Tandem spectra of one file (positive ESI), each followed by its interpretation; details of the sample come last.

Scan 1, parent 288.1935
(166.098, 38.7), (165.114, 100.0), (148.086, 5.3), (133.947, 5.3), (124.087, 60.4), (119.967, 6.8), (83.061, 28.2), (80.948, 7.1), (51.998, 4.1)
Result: By mass alone: 165.114 C8H13N4+, 124.087 C6H10N3+, 83.061 C4H7N2+. No formula scored well. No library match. Observed at 13.9 min.

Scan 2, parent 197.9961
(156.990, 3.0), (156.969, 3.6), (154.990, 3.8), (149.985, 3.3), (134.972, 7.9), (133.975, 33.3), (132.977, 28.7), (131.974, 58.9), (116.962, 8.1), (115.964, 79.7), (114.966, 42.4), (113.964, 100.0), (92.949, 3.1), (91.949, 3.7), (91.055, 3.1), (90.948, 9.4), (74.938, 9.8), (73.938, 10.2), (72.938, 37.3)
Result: Reads as inorganic or metal-containing ion. Observed at 14.2 min.

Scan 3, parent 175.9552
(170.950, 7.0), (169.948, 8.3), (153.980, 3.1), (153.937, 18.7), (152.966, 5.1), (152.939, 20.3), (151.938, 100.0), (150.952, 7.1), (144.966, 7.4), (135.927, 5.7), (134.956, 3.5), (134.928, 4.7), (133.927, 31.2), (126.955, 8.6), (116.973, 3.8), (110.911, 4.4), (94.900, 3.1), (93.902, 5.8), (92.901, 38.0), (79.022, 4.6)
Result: Reads as inorganic or metal-containing ion. Observed at 14.3 min.

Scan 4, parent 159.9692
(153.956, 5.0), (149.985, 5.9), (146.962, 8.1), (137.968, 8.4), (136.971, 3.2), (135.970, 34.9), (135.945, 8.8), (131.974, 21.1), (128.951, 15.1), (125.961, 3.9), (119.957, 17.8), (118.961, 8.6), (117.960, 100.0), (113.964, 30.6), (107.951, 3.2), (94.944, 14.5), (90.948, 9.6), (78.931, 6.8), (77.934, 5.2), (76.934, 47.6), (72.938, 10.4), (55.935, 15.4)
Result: Reads as inorganic or metal-containing ion. Observed at 14.5 min.

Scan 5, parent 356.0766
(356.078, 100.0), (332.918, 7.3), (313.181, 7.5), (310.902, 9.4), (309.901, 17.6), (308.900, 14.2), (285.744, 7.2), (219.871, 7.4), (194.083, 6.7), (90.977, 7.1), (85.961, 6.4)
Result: Reads as inorganic or metal-containing ion. Observed at 13.9 min.

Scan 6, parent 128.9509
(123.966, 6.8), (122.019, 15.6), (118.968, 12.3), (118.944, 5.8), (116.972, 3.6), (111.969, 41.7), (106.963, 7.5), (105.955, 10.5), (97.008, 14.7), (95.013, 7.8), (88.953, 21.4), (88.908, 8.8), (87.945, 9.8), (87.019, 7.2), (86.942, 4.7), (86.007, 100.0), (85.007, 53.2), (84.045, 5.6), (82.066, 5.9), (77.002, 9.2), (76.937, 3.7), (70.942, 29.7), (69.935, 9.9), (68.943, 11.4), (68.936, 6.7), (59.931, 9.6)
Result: No formula scored well. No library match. Observed at 14.4 min.

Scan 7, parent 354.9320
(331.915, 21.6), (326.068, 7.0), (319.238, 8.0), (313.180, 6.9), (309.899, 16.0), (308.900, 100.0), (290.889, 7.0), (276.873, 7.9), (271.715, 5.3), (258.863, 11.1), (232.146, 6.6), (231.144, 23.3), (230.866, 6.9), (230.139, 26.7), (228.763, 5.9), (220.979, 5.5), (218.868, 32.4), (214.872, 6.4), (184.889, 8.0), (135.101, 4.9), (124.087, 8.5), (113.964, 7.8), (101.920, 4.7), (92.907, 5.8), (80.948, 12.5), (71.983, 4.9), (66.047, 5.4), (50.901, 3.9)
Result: Reads as inorganic or metal-containing ion. Observed at 13.9 min.

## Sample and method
Mass spectrometer: Q Exactive
Sample: method: C18 RP UHPLC, Q Exactive, positive mode; run type: blank
Title: Lab Serum Samples 11122019
MassIVE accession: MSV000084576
